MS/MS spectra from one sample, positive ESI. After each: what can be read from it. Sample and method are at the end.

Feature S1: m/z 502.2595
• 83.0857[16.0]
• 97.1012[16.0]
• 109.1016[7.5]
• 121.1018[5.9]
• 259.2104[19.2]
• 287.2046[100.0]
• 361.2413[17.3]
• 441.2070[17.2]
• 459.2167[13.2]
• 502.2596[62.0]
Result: Precursor loses C2H8NO4P to 361.2413. Small ions: 109.1016 C8H13+, 97.1012 C7H13+, 83.0857 C6H11+. Retention 8.9 min.

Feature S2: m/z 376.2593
• 126.0547[4.4] C6H8NO2+
• 209.1285[20.1] C11H17N2O2+
• 218.1293[9.9] C12H16N3O+
• 275.1762[11.7] C16H23N2O2+
• 292.2027[21.3] C16H26N3O2+
• 302.1866[17.7] C17H24N3O2+
• 376.2600[100.0] C21H34N3O3+ (precursor)
Result: [M+H]+ of C21H33N3O3; best candidate, uncertain: CC(C)(C)C(=O)Nc1cc(NC(=O)C(C)(C)C)cc(NC(=O)C(C)(C)C)c1. Class: Benzene and substituted derivatives. (p = 0.68). Retention 10.7 min.
Ranked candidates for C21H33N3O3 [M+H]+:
68% CC(C)(C)C(=O)Nc1cc(NC(=O)C(C)(C)C)cc(NC(=O)C(C)(C)C)c1
32% not listed

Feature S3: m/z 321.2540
• 82.0648[19.8] C5H8N+
• 84.0806[4.6] C5H10N+
• 94.0647[35.1] C6H8N+
• 178.1465[4.7] C11H18N2+•
• 220.1693[25.7] C14H22NO+
• 238.1799[21.3] C14H24NO2+
• 321.2533[100.0] C19H33N2O2+ (precursor)
Result: Best ion formula, uncertain: C19H33N2O2+. (p = 0.82). Retention 10.0 min.

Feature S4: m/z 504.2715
• 81.0698[6.2] C6H9+
• 98.9847[10.9] H4O4P+
• 109.0651[13.5] C7H9O+
• 165.1282[47.2] C11H17O+
• 191.1432[15.4] C13H19O+
• 289.2165[40.0] C19H29O2+
• 332.2583[8.3] C21H34NO2+
• 363.2535[100.0] C22H35O4+
• 461.2318[11.6] C22H38O8P+
• 504.2743[55.7] C24H43NO8P+ (precursor)
Result: Best ion formula, uncertain: C24H43NO8P+. Class: Glycerophospholipids. (p = 0.85). Retention 9.8 min.

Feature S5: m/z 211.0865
• 115.0541[4.9] C9H7+
• 167.0607[13.3] C11H7N2+
• 169.0760[67.2] C11H9N2+
• 193.0761[49.7] C13H9N2+
• 211.0865[100.0] C13H11N2O+ (precursor)
Result: Likely 1-acetyl beta carboline, CC(=O)c1nccc2c1[nH]c1ccccc12 (C13H10N2O, [M+H]+). (p = 0.74). Retention 8.6 min.
Ranked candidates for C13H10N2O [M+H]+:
74% 1-acetyl beta carboline, CC(=O)c1nccc2c1[nH]c1ccccc12
5% 1-(3H-benzo[e]benzimidazol-2-yl)ethanone, CC(=O)c1nc2c(ccc3ccccc32)[nH]1
21% not listed

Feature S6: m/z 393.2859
• 209.1282[9.8] C11H17N2O2+
• 292.2021[15.0] C16H26N3O2+
• 302.1863[19.4]
• 376.2599[100.0] C21H34N3O3+
Result: [M+NH4]+ of C21H33N3O3; best candidate, uncertain: CC(C)(C)C(=O)Nc1cc(NC(=O)C(C)(C)C)cc(NC(=O)C(C)(C)C)c1. Class: Benzene and substituted derivatives. (p = 0.65). Retention 10.4 min.
Ranked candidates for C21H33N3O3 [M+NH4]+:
65% CC(C)(C)C(=O)Nc1cc(NC(=O)C(C)(C)C)cc(NC(=O)C(C)(C)C)c1
5% N-[3,5-bis(2-methylbutanoylamino)phenyl]-2-methylbutanamide, CCC(C)C(=O)Nc1cc(NC(=O)C(C)CC)cc(NC(=O)C(C)CC)c1
30% not listed

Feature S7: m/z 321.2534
• 82.0647[17.9] C5H8N+
• 84.0804[4.4] C5H10N+
• 94.0648[32.0] C6H8N+
• 178.1462[4.0] C11H18N2+•
• 220.1695[23.8] C14H22NO+
• 238.1797[20.2] C14H24NO2+
• 321.2533[100.0] C19H33N2O2+ (precursor)
Result: Best ion formula, uncertain: C19H33N2O2+. (p = 0.82). Retention 10.0 min.

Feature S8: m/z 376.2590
• 126.0551[4.4] C6H8NO2+
• 209.1286[19.4] C11H17N2O2+
• 292.2028[20.3] C16H26N3O2+
• 302.1867[18.6] C17H24N3O2+
• 376.2594[100.0] C21H34N3O3+ (precursor)
Result: Likely formula C21H33N3O3 ([M+H]+, ion C21H34N3O3+). (p = 0.85). Retention 9.9 min.
Ranked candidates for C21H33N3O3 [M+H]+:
45% CC(C)(C)C(=O)Nc1cc(NC(=O)C(C)(C)C)cc(NC(=O)C(C)(C)C)c1
7% N-[3,5-bis(2-methylbutanoylamino)phenyl]-2-methylbutanamide, CCC(C)C(=O)Nc1cc(NC(=O)C(C)CC)cc(NC(=O)C(C)CC)c1
4% CC(C)(C)C(=O)Nc1ccc(NC(=O)C(C)(C)C)c(NC(=O)C(C)(C)C)c1
4% N-[3,5-bis(3-methylbutanoylamino)phenyl]-3-methylbutanamide, CC(C)CC(=O)Nc1cc(NC(=O)CC(C)C)cc(NC(=O)CC(C)C)c1
40% not listed

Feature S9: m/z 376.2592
• 126.0552[3.8] C6H8NO2+
• 209.1291[17.1] C11H17N2O2+
• 218.1288[6.8] C12H16N3O+
• 275.1762[7.7] C16H23N2O2+
• 292.2027[18.4] C16H26N3O2+
• 302.1872[12.2] C17H24N3O2+
• 376.2595[100.0] C21H34N3O3+ (precursor)
Result: [M+H]+ of C21H33N3O3; best candidate, uncertain: CC(C)(C)C(=O)Nc1cc(NC(=O)C(C)(C)C)cc(NC(=O)C(C)(C)C)c1. Class: Benzene and substituted derivatives. (p = 0.68). Retention 10.7 min.
Ranked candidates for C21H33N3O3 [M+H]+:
68% CC(C)(C)C(=O)Nc1cc(NC(=O)C(C)(C)C)cc(NC(=O)C(C)(C)C)c1
32% not listed

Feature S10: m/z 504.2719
• 93.0690[5.0] C7H9+
• 99.0805[4.7] C6H11O+
• 109.0650[6.4] C7H9O+
• 121.1016[3.7]
• 165.1275[30.2] C11H17O+
• 191.1431[10.1] C13H19O+
• 289.2162[21.7] C19H29O2+
• 332.2584[4.6] C21H34NO2+
• 363.2523[100.0] C22H35O4+
• 504.2721[29.2] C24H43NO8P+ (precursor)
Result: Best ion formula, uncertain: C24H43NO8P+. Class: Glycerophospholipids. (p = 0.77). Retention 11.0 min.

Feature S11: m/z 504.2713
• 98.9837[15.2] H4O4P+
• 165.1273[21.6] C11H17O+
• 191.1432[11.4] C13H19O+
• 289.2159[35.8] C19H29O2+
• 345.2434[7.7] C22H33O3+
• 363.2527[39.4] C22H35O4+
• 443.2184[16.2] C22H36O7P+
• 461.2292[28.1] C22H38O8P+
• 486.2612[14.7] C24H41NO7P+
• 504.2714[100.0] C24H43NO8P+ (precursor)
Result: Likely formula C24H42NO8P ([M+H]+, ion C24H43NO8P+). Class: Glycerophospholipids. (p = 0.84). Retention 10.0 min.

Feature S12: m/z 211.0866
• 115.0536[5.1] C9H7+
• 167.0604[13.0] C11H7N2+
• 169.0760[63.4] C11H9N2+
• 193.0760[52.9] C13H9N2+
• 211.0867[100.0] C13H11N2O+ (precursor)
Result: Likely 1-acetyl beta carboline, CC(=O)c1nccc2c1[nH]c1ccccc12 (C13H10N2O, [M+H]+). (p = 0.74). Retention 8.7 min.
Ranked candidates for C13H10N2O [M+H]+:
74% 1-acetyl beta carboline, CC(=O)c1nccc2c1[nH]c1ccccc12
5% 1-(3H-benzo[e]benzimidazol-2-yl)ethanone, CC(=O)c1nc2c(ccc3ccccc32)[nH]1
21% not listed

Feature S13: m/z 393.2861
• 209.1284[6.7] C11H17N2O2+
• 292.2027[12.5] C16H26N3O2+
• 302.1870[15.3] C19H26O3+•
• 376.2596[100.0] C21H34N3O3+
Result: [M+NH4]+ of C21H33N3O3; best candidate, uncertain: CC(C)(C)C(=O)Nc1cc(NC(=O)C(C)(C)C)cc(NC(=O)C(C)(C)C)c1. Class: Benzene and substituted derivatives. (p = 0.65). Retention 10.2 min.
Ranked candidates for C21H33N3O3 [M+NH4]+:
65% CC(C)(C)C(=O)Nc1cc(NC(=O)C(C)(C)C)cc(NC(=O)C(C)(C)C)c1
5% N-[3,5-bis(2-methylbutanoylamino)phenyl]-2-methylbutanamide, CCC(C)C(=O)Nc1cc(NC(=O)C(C)CC)cc(NC(=O)C(C)CC)c1
30% not listed

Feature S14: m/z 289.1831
• 81.0697[37.0] C6H9+
• 95.0853[48.7] C7H11+
• 109.1013[17.4] C8H13+
• 121.1014[15.5]
• 189.1631[5.5] C14H21+
• 271.1732[100.0] C15H27O2S+
Result: Likely formula C15H28O3S ([M+H]+, ion C15H29O3S+). (p = 0.81). Retention 9.7 min.

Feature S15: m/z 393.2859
• 209.1290[7.5] C11H17N2O2+
• 292.2029[12.9] C16H26N3O2+
• 302.1877[14.6] C19H26O3+•
• 376.2602[100.0] C21H34N3O3+
Result: [M+NH4]+ of C21H33N3O3; best candidate, uncertain: CC(C)(C)C(=O)Nc1cc(NC(=O)C(C)(C)C)cc(NC(=O)C(C)(C)C)c1. Class: Benzene and substituted derivatives. (p = 0.65). Retention 10.2 min.
Ranked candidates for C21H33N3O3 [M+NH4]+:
65% CC(C)(C)C(=O)Nc1cc(NC(=O)C(C)(C)C)cc(NC(=O)C(C)(C)C)c1
5% N-[3,5-bis(2-methylbutanoylamino)phenyl]-2-methylbutanamide, CCC(C)C(=O)Nc1cc(NC(=O)C(C)CC)cc(NC(=O)C(C)CC)c1
30% not listed

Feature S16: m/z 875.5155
• 155.0104[3.2]
• 216.0640[3.7]
• 266.2475[5.0] C17H32NO+
• 297.2427[73.6] C18H33O3+
• 420.2513[4.4] C20H39NO6P+
• 438.2617[100.0] C20H41NO7P+
• 875.5146[12.2] C40H81N2O14P2+ (precursor)
Result: Best ion formula, uncertain: C40H81N2O14P2+. Class: Glycerophospholipids. (p = 0.85). Retention 11.3 min.

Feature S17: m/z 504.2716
• 98.9838[11.5] H4O4P+
• 165.1274[16.7] C11H17O+
• 191.1427[9.8] C13H19O+
• 289.2162[25.3] C19H29O2+
• 332.2581[6.6] C21H34NO2+
• 363.2532[41.7] C22H35O4+
• 443.2193[18.4] C22H36O7P+
• 461.2299[28.7] C22H38O8P+
• 486.2611[15.8] C24H41NO7P+
• 504.2716[100.0] C24H43NO8P+ (precursor)
Result: Likely formula C24H42NO8P ([M+H]+, ion C24H43NO8P+). Class: Glycerophospholipids. (p = 0.85). Retention 11.1 min.

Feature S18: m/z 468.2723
• 98.9840[78.1] H4O4P+
• 117.0546[100.0] C5H9O3+
• 155.0104[88.9] C3H8O5P+
• 197.0214[60.1] C5H10O6P+
• 240.0634[47.8] C7H15NO6P+
• 327.2532[68.5] C19H35O4+
• 389.2094[26.6] C19H34O6P+
• 432.2523[35.6] C21H39NO6P+
• 450.2614[27.8] C21H41NO7P+
• 468.2721[63.0] C21H43NO8P+ (precursor)
Result: A weak lead: LPE 16:1;O, C21H42NO8P, [M+H]+. (p = 0.84). Retention 10.8 min.

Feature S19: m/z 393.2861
• 209.1292[7.9] C11H17N2O2+
• 292.2021[13.7] C16H26N3O2+
• 302.1862[17.3]
• 376.2597[100.0] C21H34N3O3+
Result: [M+NH4]+ of C21H33N3O3; best candidate, uncertain: CC(C)(C)C(=O)Nc1cc(NC(=O)C(C)(C)C)cc(NC(=O)C(C)(C)C)c1. Class: Benzene and substituted derivatives. (p = 0.65). Retention 10.4 min.
Ranked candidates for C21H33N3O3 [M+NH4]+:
65% CC(C)(C)C(=O)Nc1cc(NC(=O)C(C)(C)C)cc(NC(=O)C(C)(C)C)c1
5% N-[3,5-bis(2-methylbutanoylamino)phenyl]-2-methylbutanamide, CCC(C)C(=O)Nc1cc(NC(=O)C(C)CC)cc(NC(=O)C(C)CC)c1
30% not listed

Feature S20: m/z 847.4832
• 155.0103[3.7]
• 283.2271[86.7] C17H31O3+
• 424.2458[100.0] C19H39NO7P+
• 847.4848[11.8] C38H77N2O14P2+ (precursor)
Result: A weak lead: LPE 14:1, C19H38NO7P, [2M+H]+. Another ion of the same compound would help confirm this. (p = 0.66). Retention 10.7 min.

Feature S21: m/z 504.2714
• 98.9837[16.2] H4O4P+
• 165.1271[20.8] C11H17O+
• 191.1428[11.8] C13H19O+
• 289.2159[35.2] C19H29O2+
• 332.2580[7.7] C21H34NO2+
• 363.2526[37.4] C22H35O4+
• 443.2187[15.9] C22H36O7P+
• 461.2291[26.4] C22H38O8P+
• 486.2605[14.0] C24H41NO7P+
• 504.2712[100.0] C24H43NO8P+ (precursor)
Result: Likely formula C24H42NO8P ([M+H]+, ion C24H43NO8P+). Class: Glycerophospholipids. (p = 0.84). Retention 10.0 min.

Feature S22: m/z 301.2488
• 84.0807[82.9] C5H10N+
• 129.1024[35.1] C6H13N2O+
• 283.2394[3.5]
• 301.2485[100.0] C16H33N2O3+ (precursor)
Result: [M+H]+ of C16H32N2O3; best candidate, uncertain: Lys-C10:0, CCCCCCCCCC(=O)NC(CCCCN)C(=O)O. Class: Carboxylic acids and derivatives. (p = 0.54). Retention 8.5 min.
Ranked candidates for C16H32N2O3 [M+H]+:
54% Lys-C10:0, CCCCCCCCCC(=O)NC(CCCCN)C(=O)O
46% not listed

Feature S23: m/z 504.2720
• 95.0852[5.3] C7H11+
• 105.0695[5.5] C8H9+
• 109.0651[10.5] C7H9O+
• 119.0855[5.9] C9H11+
• 145.1018[5.8] C11H13+
• 165.1275[40.9] C11H17O+
• 191.1432[12.7] C13H19O+
• 289.2165[26.5] C19H29O2+
• 363.2524[100.0] C22H35O4+
• 504.2702[29.1] C24H43NO8P+ (precursor)
Result: Best ion formula, uncertain: C24H43NO8P+. Class: Glycerophospholipids. (p = 0.77). Retention 11.0 min.

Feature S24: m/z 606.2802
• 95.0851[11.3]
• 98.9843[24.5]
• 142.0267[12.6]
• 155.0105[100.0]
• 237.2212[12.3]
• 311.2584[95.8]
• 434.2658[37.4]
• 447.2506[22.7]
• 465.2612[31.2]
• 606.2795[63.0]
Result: Precursor loses C2H8NO4P to 465.2612. Small ions: 95.0851 C7H11+. Tentative formulas, best first: C24H50NO12P2+, score 0.19. Retention 10.3 min.

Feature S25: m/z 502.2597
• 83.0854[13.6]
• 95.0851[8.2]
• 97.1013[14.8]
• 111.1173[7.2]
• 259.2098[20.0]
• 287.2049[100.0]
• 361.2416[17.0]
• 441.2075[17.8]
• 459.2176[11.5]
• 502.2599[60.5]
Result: Precursor loses C2H8NO4P to 361.2416. Small ions: 111.1173 C8H15+, 97.1013 C7H13+, 95.0851 C7H11+, 83.0854 C6H11+. Retention 8.9 min.

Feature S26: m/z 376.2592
• 125.0711[3.6] C6H9N2O+
• 209.1285[16.1] C11H17N2O2+
• 218.1295[7.6] C12H16N3O+
• 275.1760[8.6] C16H23N2O2+
• 292.2025[18.1] C16H26N3O2+
• 302.1866[13.5] C17H24N3O2+
• 376.2592[100.0] C21H34N3O3+ (precursor)
Result: [M+H]+ of C21H33N3O3; best candidate, uncertain: CC(C)(C)C(=O)Nc1cc(NC(=O)C(C)(C)C)cc(NC(=O)C(C)(C)C)c1. Class: Benzene and substituted derivatives. (p = 0.68). Retention 10.6 min.
Ranked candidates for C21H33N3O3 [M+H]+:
68% CC(C)(C)C(=O)Nc1cc(NC(=O)C(C)(C)C)cc(NC(=O)C(C)(C)C)c1
32% not listed

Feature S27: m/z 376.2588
• 125.0714[6.5] C6H9N2O+
• 209.1282[22.5] C11H17N2O2+
• 292.2018[26.8] C16H26N3O2+ from *Nc1cc(NC(=O)C(C)(C)C)cc(NC(=O)C(C)(C)C)c1
• 302.1866[18.7] C17H24N3O2+
• 376.2589[100.0] C21H34N3O3+ (precursor)
Result: Likely CC(C)(C)C(=O)Nc1cc(NC(=O)C(C)(C)C)cc(NC(=O)C(C)(C)C)c1 (C21H33N3O3, [M+H]+). Class: Benzene and substituted derivatives. (p = 0.72). Retention 9.9 min.
Ranked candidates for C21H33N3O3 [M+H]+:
72% CC(C)(C)C(=O)Nc1cc(NC(=O)C(C)(C)C)cc(NC(=O)C(C)(C)C)c1
28% not listed

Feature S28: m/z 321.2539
• 82.0647[22.2] C5H8N+
• 94.0648[31.6] C6H8N+
• 178.1460[5.5] C11H18N2+•
• 220.1695[25.9] C14H22NO+
• 238.1805[21.5] C14H24NO2+
• 321.2541[100.0] C19H33N2O2+ (precursor)
Result: Best ion formula, uncertain: C19H33N2O2+. (p = 0.82). Retention 9.7 min.

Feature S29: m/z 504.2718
• 98.9841[17.4] H4O4P+
• 165.1276[22.2] C11H17O+
• 191.1436[12.5] C13H19O+
• 289.2170[34.1] C19H29O2+
• 333.2437[8.1] C21H33O3+
• 363.2538[40.6] C22H35O4+
• 443.2196[17.4] C22H36O7P+
• 461.2295[29.8] C22H38O8P+
• 486.2621[14.8] C24H41NO7P+
• 504.2724[100.0] C24H43NO8P+ (precursor)
Result: Likely formula C24H42NO8P ([M+H]+, ion C24H43NO8P+). Class: Glycerophospholipids. (p = 0.83). Retention 11.2 min.

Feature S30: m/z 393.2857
• 209.1291[7.8] C11H17N2O2+
• 292.2021[13.6] C16H26N3O2+
• 302.1874[15.2] C19H26O3+•
• 376.2600[100.0] C21H34N3O3+
Result: [M+NH4]+ of C21H33N3O3; best candidate, uncertain: CC(C)(C)C(=O)Nc1cc(NC(=O)C(C)(C)C)cc(NC(=O)C(C)(C)C)c1. Class: Benzene and substituted derivatives. (p = 0.65). Retention 10.2 min.
Ranked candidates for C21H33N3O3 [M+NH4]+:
65% CC(C)(C)C(=O)Nc1cc(NC(=O)C(C)(C)C)cc(NC(=O)C(C)(C)C)c1
5% N-[3,5-bis(2-methylbutanoylamino)phenyl]-2-methylbutanamide, CCC(C)C(=O)Nc1cc(NC(=O)C(C)CC)cc(NC(=O)C(C)CC)c1
30% not listed

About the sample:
Source: Vibrio
Mass spectrometer: impact II
Run details: medium: agar; strain: Of5-H9; extract: Lyophilized
Study: Bacterial Isolates from Scleractinia Coral
